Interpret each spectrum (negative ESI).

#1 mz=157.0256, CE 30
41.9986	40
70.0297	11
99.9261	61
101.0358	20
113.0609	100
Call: Low-mass fragments fit 101.0358 C3H5N2O2-, 70.0297 C3H4NO-. The spectrum may be mixed. Eluted at 4.5 min.

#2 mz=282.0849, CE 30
74.0248	18	C2H4NO2-
98.0247	19	C4H4NO2-
100.0040	27	C3H2NO3-
113.0356	23	C4H5N2O2-
137.0722	15	C7H9N2O-
150.0422	71	C5H4N5O-
165.0667	17	C8H9N2O2-
202.0788	100
203.0857	53
225.0494	16	C7H7N5O4-•
Call: Ion formula probably C10H12N5O5-. A better scan would help confirm this. Estimated probability 0.83. The spectrum may be mixed. Eluted at 4.5 min.

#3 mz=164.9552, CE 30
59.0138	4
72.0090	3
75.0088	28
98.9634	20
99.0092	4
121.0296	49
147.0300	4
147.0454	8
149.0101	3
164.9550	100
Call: No annotation. Eluted at 4.4 min.

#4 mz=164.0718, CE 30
72.0091	13	C2H2NO2- (C7H8 lost)
72.9931	28
73.0295	13	C3H5O2- (C6H5N lost)
75.0087	36
96.9661	30
98.9632	46
101.0244	21
121.0295	100	C7H5O2- (C2H5N lost)
147.0449	38	C9H7O2- (NH3 lost)
164.0717	27	C9H10NO2- (precursor)
Call: [M-H]- of C9H11NO2; a weak lead is Phenylalanine, NC(Cc1ccccc1)C(=O)O or something close to it. Estimated probability 0.59. The spectrum may be mixed. Eluted at 4.4 min.
Structure candidates for C9H11NO2 [M-H]-, most likely first: Phenylalanine, NC(Cc1ccccc1)C(=O)O, p=46%; something else, p=54%

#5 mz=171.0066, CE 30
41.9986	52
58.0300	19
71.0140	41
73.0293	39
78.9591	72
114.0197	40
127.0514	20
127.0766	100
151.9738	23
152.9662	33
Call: Likely formula C3H9O6P ([M-H]-, ion C3H8O6P-). The spectrum may be mixed. Eluted at 4.4 min.

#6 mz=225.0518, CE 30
97.0409	22	C4H5N2O-
99.0564	15
113.0358	40	C4H5N2O2-
125.0357	30	C5H5N2O2-
126.0561	100	C6H8NO2- (C3HNO3 lost)
137.0723	31	C7H9N2O- (C2O4 lost)
139.0514	20	C6H7N2O2- (C3H2O3 lost)
181.0623	15	C8H9N2O3- (CO2 lost)
202.0788	41
203.0861	19
Call: Ion formula probably C9H9N2O5-. Estimated probability 0.84. Eluted at 4.5 min.

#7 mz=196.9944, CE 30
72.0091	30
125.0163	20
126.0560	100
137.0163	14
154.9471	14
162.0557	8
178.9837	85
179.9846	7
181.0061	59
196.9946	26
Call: Mass differences fit H2O to 178.9837. The spectrum may be mixed. Eluted at 4.4 min.

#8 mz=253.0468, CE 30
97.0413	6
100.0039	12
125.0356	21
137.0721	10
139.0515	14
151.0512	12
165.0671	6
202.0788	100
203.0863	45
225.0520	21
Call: Composition C10H9N2O6-; not identified further. A better scan would help confirm this. Much of the strong signal is not assigned to this ion. Eluted at 4.4 min.

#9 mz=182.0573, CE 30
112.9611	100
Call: Ion formula probably C7H8N3O3-. This ion alone may not settle the call. Much of the strong signal is not assigned to this ion. Eluted at 4.4 min.

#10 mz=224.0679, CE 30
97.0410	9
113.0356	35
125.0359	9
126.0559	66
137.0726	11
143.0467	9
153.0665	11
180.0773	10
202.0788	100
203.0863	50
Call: Ion formula probably C9H10N3O4-. Eluted at 4.5 min.

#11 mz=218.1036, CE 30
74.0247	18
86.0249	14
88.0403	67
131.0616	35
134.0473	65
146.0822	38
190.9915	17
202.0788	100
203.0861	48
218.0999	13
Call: Composition C9H16NO5-; not identified further. The spectrum may be mixed. Eluted at 4.5 min.

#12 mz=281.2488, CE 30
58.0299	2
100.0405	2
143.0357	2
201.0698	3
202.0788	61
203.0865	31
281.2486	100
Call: Composition C18H33O2-; not identified further. Eluted at 4.4 min.

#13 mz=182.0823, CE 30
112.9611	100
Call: Ion formula probably C9H12NO3-. This ion alone may not settle the call. Much of the strong signal is not assigned to this ion. The spectrum may be mixed. Eluted at 4.4 min.

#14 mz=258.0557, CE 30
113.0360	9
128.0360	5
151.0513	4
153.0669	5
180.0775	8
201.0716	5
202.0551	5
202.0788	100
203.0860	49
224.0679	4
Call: Ion formula probably C9H12N3O4S-. This ion alone may not settle the call. Much of the strong signal is not assigned to this ion. Eluted at 4.5 min.

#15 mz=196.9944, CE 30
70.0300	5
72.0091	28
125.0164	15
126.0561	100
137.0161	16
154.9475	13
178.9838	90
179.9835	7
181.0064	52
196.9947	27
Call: Mass differences fit H2O to 178.9838. The spectrum may be mixed. Eluted at 4.5 min.

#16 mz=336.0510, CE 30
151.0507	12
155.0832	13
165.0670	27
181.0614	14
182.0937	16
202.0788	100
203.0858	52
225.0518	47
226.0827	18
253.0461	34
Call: No annotation. The spectrum may be mixed. Eluted at 4.5 min.

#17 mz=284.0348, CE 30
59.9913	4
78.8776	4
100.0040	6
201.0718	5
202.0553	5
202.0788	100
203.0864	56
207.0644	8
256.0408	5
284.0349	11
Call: Composition C10H10N3O5S-; not identified further. This ion alone may not settle the call. Much of the strong signal is not assigned to this ion. Eluted at 4.5 min.

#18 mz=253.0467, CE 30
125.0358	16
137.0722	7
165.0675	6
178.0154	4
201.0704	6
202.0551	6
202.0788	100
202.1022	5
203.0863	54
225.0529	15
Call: Composition C10H9N2O6-; not identified further. A better scan would help confirm this. Much of the strong signal is not assigned to this ion. Eluted at 4.5 min.

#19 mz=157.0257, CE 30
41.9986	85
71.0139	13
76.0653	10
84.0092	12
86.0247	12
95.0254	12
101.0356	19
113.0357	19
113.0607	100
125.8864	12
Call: Low-mass fragments fit 113.0357 C4H5N2O2-, 101.0356 C3H5N2O2-, 95.0254 C4H3N2O-, 86.0247 C3H4NO2-, 84.0092 C3H2NO2-, 71.0139 C3H3O2-. The spectrum may be mixed. Eluted at 4.4 min.

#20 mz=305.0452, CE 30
74.0247	31	C2H4NO2-
125.0359	26	C5H5N2O2-
155.0825	38	C7H11N2O2-
160.0074	70	C5H6NO3S-
165.0669	63	C8H9N2O2-
181.0619	26	C8H9N2O3-
202.0788	30
209.0567	29	C9H9N2O4- (CH4O3S lost)
225.0515	100	C9H9N2O5- (CH4O2S lost)
253.0465	70	C10H9N2O6- (H4OS lost)
Call: Ion formula probably C10H13N2O7S-. Estimated probability 0.81. Eluted at 4.5 min.

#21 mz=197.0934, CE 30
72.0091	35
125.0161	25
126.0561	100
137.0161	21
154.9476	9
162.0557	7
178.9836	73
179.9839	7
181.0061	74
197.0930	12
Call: Low-mass fragments fit 126.0561 C6H8NO2-, 72.0091 C2H2NO2-. The spectrum may be mixed. Eluted at 4.4 min.

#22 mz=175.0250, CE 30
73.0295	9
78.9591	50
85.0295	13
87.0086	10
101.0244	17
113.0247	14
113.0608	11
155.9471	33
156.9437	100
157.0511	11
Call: Reads as inorganic or metal-containing ion. Estimated probability 0.80. The spectrum may be mixed. Eluted at 4.4 min.

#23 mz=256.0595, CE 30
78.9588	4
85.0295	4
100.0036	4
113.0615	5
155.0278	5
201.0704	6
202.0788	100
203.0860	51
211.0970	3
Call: Ion formula probably C8H15ClNO6-. This ion alone may not settle the call. The spectrum may be mixed. Eluted at 4.4 min.

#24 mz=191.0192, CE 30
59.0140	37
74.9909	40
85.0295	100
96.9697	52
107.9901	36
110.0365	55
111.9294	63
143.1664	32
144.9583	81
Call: Composition C6H7O7-; not identified further. A better scan would help confirm this. Much of the strong signal is not assigned to this ion. The spectrum may be mixed. Eluted at 4.4 min.

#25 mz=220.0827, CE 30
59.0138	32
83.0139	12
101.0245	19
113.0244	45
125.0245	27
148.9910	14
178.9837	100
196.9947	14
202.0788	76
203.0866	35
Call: Ion formula probably C8H14NO6-. Much of the strong signal is not assigned to this ion. Eluted at 4.4 min.

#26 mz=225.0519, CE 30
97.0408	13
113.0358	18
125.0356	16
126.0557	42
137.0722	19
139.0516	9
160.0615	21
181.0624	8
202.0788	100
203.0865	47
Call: Ion formula probably C9H9N2O5-. Much of the strong signal is not assigned to this ion. Eluted at 4.4 min.

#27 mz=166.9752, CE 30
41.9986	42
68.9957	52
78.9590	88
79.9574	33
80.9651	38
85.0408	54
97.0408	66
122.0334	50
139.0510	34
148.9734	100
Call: Not annotated. The spectrum may be mixed. Eluted at 4.4 min.

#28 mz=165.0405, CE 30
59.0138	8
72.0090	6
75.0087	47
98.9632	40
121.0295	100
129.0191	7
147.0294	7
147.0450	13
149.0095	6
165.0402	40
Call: Composition C5H9O6-; not identified further. A better scan would help confirm this. The spectrum may be mixed. Eluted at 4.4 min.

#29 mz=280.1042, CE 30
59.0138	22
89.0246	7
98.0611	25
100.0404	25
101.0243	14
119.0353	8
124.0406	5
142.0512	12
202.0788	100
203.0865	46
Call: Ion formula probably C10H18NO8-. This ion alone may not settle the call. Much of the strong signal is not assigned to this ion. Eluted at 4.4 min.

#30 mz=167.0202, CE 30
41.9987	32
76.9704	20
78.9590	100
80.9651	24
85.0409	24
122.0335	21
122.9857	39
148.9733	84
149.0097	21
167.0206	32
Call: Reads as inorganic or metal-containing ion. Estimated probability 0.80. The spectrum may be mixed. Eluted at 4.5 min.

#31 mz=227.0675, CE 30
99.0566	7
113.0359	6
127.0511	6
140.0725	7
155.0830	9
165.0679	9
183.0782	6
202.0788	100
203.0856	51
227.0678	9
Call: Ion formula probably C9H11N2O5-. This spectrum alone may not be enough to confirm it. Much of the strong signal is not assigned to this ion. Eluted at 4.5 min.

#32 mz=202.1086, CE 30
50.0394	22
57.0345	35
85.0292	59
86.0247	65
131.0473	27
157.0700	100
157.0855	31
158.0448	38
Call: Composition C9H16NO4-; not identified further. The spectrum may be mixed. Eluted at 4.4 min.

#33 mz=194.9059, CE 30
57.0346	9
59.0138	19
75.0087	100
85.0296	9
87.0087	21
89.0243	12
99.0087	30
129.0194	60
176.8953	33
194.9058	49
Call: Mass differences fit H2O to 176.8953. The spectrum may be mixed. Eluted at 4.4 min.

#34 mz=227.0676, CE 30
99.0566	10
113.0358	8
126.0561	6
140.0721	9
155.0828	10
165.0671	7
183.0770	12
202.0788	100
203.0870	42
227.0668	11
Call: Ion formula probably C9H11N2O5-. This spectrum alone may not be enough to confirm it. Much of the strong signal is not assigned to this ion. Eluted at 4.4 min.

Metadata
Mass spectrometer: Thermo Orbitrap Exploris 120
Run type: pooled QC
Sample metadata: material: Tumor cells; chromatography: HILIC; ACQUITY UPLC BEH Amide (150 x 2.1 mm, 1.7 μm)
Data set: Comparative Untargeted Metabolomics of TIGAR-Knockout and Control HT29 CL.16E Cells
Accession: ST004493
